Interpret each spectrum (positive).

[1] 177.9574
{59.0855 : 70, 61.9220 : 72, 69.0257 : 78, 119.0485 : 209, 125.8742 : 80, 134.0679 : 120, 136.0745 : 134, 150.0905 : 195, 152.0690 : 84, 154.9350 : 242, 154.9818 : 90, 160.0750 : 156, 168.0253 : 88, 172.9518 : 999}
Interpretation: Unassigned. RT 0.6 min.

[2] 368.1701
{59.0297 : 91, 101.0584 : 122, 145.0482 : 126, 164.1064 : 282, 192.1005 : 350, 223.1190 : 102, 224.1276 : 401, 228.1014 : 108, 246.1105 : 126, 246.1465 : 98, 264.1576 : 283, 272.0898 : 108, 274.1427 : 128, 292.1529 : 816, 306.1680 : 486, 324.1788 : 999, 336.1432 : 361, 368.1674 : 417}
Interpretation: Best ion formula, uncertain: C18H26NO7+. RT 2.4 min.
Peaks: 101.0584: C5H9O2+; 145.0482: C6H9O4+; 164.1064: C10H14NO+; 192.1005: C11H14NO2+; 223.1190: C12H17NO3+•; 224.1276: C12H18NO3+; 246.1105: C14H16NO3+; 264.1576: C15H22NO3+; 272.0898: C15H14NO4+ (loss of C3H12O3); 274.1427: C16H20NO3+ (loss of C2H6O4); 292.1529: C16H22NO4+ (loss of C2H4O3); 306.1680: C17H24NO4+ (loss of CH2O3); 324.1788: C17H26NO5+ (loss of CO2); 336.1432: C17H22NO6+ (loss of CH4O); 368.1674: C18H26NO7+ precursor

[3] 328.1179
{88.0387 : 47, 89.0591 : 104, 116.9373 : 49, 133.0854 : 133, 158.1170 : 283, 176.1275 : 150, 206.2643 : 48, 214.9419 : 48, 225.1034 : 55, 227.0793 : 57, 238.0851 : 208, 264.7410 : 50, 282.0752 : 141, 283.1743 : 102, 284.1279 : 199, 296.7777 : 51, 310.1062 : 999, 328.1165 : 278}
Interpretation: Best ion formula, uncertain: C18H18NO5+. RT 3.1 min.
Peaks: 88.0387: C3H6NO2+; 238.0851: C15H12NO2+ (loss of C3H6O3); 282.0752: C16H12NO4+ (loss of C2H6O); 310.1062: C18H16NO4+ (loss of H2O); 328.1165: C18H18NO5+ precursor

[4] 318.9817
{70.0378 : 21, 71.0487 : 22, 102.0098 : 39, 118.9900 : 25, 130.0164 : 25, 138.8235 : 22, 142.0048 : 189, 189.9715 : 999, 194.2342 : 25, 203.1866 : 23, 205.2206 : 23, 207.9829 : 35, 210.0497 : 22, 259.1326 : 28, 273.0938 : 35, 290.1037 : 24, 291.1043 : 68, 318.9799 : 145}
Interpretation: Candidate ion formulas, none certain: C10H9Cl2N4O2S+ (score 0.43, explains 48%). RT 5.5 min.

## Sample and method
Instrument: LTQ Orbitrap Elite
Run type: pooled QC
Study: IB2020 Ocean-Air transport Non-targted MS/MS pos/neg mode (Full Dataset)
